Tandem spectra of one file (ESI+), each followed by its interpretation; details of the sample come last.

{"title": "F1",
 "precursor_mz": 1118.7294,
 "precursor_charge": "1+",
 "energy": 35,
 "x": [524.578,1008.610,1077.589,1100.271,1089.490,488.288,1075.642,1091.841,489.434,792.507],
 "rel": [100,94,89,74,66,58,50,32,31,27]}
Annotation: Ion formula probably C60H96N9O11+. Another ion of the same compound would help confirm this. Much of the strong signal is not assigned to this ion. It comes off at 2447 s.

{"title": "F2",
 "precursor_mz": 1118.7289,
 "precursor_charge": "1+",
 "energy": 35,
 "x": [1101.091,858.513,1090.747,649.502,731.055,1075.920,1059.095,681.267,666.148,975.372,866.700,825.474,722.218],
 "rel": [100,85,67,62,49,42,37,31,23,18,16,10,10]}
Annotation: Ion formula probably C60H96N9O11+. Another ion of the same compound would help confirm this. Much of the strong signal is not assigned to this ion. It comes off at 2445 s.

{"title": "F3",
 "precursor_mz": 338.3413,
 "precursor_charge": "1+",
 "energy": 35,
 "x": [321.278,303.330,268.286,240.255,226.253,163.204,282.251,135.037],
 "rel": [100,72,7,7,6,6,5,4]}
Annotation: Composition C22H44NO+; not identified further. This scan alone may not settle the call. Much of the strong signal is not assigned to this ion. It comes off at 2432 s.

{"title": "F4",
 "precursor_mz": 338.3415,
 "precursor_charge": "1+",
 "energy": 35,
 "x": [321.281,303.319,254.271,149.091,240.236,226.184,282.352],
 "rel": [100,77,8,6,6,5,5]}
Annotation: Composition C22H44NO+; not identified further. This scan alone may not settle the call. Much of the strong signal is not assigned to this ion. It comes off at 2427 s.

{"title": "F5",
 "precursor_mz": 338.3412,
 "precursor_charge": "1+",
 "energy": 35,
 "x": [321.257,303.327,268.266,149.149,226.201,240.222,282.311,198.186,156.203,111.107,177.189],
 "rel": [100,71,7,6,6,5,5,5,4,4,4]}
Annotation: Composition C22H44NO+; not identified further. This scan alone may not settle the call. Much of the strong signal is not assigned to this ion. It comes off at 2435 s.

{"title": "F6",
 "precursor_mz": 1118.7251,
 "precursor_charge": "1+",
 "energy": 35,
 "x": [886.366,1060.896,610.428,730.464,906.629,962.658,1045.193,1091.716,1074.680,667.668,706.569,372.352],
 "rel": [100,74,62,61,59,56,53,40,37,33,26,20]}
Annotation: Ion formula probably C60H96N9O11+. Another ion of the same compound would help confirm this. Confidence 0.84. It comes off at 2440 s.

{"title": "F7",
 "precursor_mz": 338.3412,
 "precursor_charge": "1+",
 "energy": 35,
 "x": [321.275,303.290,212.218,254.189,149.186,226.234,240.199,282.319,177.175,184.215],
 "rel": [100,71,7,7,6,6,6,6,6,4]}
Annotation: Composition C22H44NO+; not identified further. This scan alone may not settle the call. Much of the strong signal is not assigned to this ion. It comes off at 2433 s.

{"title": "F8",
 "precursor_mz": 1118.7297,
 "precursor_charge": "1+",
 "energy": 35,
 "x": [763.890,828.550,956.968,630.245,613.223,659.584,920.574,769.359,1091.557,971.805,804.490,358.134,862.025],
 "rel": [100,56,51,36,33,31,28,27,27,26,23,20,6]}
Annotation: Ion formula probably C60H96N9O11+. Another ion of the same compound would help confirm this. Much of the strong signal is not assigned to this ion. It comes off at 2443 s.

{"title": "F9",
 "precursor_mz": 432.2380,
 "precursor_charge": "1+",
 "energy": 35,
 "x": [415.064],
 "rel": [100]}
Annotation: Ion formula probably C24H34NO6+. This scan alone may not settle the call. Much of the strong signal is not assigned to this ion. It comes off at 2433 s.

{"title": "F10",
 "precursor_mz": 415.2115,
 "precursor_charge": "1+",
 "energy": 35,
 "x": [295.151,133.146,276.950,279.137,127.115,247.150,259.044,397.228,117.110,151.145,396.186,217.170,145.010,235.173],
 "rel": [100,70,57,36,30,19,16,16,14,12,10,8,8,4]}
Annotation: Ion formula probably C24H31O6+. Another ion of the same compound would help confirm this. Much of the strong signal is not assigned to this ion. It comes off at 2427 s.

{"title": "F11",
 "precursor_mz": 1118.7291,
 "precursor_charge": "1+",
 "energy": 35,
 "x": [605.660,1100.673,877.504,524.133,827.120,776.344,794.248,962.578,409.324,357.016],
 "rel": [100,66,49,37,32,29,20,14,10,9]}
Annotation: Ion formula probably C60H96N9O11+. Another ion of the same compound would help confirm this. Much of the strong signal is not assigned to this ion. It comes off at 2441 s.

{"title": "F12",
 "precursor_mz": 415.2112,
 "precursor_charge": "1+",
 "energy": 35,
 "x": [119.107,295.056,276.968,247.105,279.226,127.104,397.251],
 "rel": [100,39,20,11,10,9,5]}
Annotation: Ion formula probably C24H31O6+. Another ion of the same compound would help confirm this. Confidence 0.78. It comes off at 2431 s.

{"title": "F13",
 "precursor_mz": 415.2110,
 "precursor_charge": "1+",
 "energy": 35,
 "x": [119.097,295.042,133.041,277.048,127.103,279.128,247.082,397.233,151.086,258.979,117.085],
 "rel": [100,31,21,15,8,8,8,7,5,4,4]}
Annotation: Ion formula probably C24H31O6+. Another ion of the same compound would help confirm this. Much of the strong signal is not assigned to this ion. It comes off at 2433 s.

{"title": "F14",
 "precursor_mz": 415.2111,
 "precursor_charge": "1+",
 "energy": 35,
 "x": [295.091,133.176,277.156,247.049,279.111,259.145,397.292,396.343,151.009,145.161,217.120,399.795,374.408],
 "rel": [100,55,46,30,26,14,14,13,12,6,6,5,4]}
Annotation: Ion formula probably C24H31O6+. Another ion of the same compound would help confirm this. Much of the strong signal is not assigned to this ion. It comes off at 2435 s.

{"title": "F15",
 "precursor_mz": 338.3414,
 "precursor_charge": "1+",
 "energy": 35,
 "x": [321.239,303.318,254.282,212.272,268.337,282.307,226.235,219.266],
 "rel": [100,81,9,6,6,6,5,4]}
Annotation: Composition C22H44NO+; not identified further. This scan alone may not settle the call. Much of the strong signal is not assigned to this ion. It comes off at 2439 s.

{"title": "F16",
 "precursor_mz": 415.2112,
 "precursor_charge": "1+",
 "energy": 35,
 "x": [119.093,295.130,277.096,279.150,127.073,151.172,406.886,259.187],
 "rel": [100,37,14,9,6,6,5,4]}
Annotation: Ion formula probably C24H31O6+. Another ion of the same compound would help confirm this. Much of the strong signal is not assigned to this ion. It comes off at 2437 s.

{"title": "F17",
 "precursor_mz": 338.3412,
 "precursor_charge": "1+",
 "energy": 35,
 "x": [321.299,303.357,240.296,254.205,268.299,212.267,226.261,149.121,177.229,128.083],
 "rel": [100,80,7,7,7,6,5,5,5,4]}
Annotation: Composition C22H44NO+; not identified further. This scan alone may not settle the call. Much of the strong signal is not assigned to this ion. It comes off at 2426 s.

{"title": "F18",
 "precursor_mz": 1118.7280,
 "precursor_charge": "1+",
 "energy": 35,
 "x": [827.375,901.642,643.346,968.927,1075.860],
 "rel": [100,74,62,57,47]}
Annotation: Ion formula probably C60H96N9O11+. Another ion of the same compound would help confirm this. Much of the strong signal is not assigned to this ion. It comes off at 2426 s.

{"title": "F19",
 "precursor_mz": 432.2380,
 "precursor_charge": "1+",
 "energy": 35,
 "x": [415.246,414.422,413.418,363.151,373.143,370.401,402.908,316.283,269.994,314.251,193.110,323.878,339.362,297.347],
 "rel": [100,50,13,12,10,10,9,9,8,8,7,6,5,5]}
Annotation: Ion formula probably C24H34NO6+. This scan alone may not settle the call. Much of the strong signal is not assigned to this ion. It comes off at 2436 s.

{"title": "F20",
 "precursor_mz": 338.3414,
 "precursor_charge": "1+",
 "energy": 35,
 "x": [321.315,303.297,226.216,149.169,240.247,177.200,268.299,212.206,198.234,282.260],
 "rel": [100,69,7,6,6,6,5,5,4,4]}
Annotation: Ion formula probably C22H44NO+. Confidence 0.66. It comes off at 2436 s.

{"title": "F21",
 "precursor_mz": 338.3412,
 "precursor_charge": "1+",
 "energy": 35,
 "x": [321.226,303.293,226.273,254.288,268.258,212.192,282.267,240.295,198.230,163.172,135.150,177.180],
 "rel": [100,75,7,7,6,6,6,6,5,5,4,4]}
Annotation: Composition C22H44NO+; not identified further. This scan alone may not settle the call. Much of the strong signal is not assigned to this ion. It comes off at 2429 s.

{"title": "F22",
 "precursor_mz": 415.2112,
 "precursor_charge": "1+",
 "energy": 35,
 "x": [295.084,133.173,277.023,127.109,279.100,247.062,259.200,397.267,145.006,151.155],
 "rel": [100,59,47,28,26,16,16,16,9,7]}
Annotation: Ion formula probably C24H31O6+. Another ion of the same compound would help confirm this. Much of the strong signal is not assigned to this ion. It comes off at 2429 s.

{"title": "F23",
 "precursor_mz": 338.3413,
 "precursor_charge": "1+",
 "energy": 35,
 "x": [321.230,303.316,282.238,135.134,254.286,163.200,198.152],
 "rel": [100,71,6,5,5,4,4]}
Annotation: Composition C22H44NO+; not identified further. This scan alone may not settle the call. Much of the strong signal is not assigned to this ion. It comes off at 2438 s.

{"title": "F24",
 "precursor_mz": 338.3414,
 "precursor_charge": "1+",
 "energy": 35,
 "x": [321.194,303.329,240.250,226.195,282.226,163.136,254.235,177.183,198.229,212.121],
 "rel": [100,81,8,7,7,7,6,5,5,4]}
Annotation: Composition C22H44NO+; not identified further. This scan alone may not settle the call. Much of the strong signal is not assigned to this ion. It comes off at 2441 s.

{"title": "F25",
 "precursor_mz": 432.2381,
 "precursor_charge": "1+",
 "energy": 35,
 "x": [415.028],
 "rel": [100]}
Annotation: Ion formula probably C24H34NO6+. This scan alone may not settle the call. Much of the strong signal is not assigned to this ion. It comes off at 2428 s.

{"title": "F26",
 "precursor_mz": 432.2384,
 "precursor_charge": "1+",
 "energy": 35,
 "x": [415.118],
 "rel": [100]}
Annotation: Ion formula probably C24H34NO6+. This scan alone may not settle the call. Much of the strong signal is not assigned to this ion. It comes off at 2427 s.

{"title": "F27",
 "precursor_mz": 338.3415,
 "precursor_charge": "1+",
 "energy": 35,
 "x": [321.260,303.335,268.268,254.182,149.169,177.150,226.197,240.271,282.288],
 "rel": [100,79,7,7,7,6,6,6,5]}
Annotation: Composition C22H44NO+; not identified further. This scan alone may not settle the call. Much of the strong signal is not assigned to this ion. It comes off at 2430 s.

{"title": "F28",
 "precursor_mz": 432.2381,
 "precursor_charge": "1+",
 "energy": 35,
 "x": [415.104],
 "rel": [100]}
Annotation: Ion formula probably C24H34NO6+. This scan alone may not settle the call. Much of the strong signal is not assigned to this ion. It comes off at 2432 s.

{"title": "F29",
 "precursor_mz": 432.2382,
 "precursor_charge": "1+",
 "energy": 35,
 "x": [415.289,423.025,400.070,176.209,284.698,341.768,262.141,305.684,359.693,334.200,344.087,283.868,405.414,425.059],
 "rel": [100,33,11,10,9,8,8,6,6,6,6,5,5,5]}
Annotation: Ion formula probably C24H34NO6+. This scan alone may not settle the call. Much of the strong signal is not assigned to this ion. It comes off at 2438 s.

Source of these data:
Study organism: Brassica oleracea var. capitata
Instrument: LTQ-FT (Thermo Fisher Scientific)
Sample metadata: tissue: leaf; organism: Brassica oleracea var. capitata; cultivar: Satsuki Jouou
Study: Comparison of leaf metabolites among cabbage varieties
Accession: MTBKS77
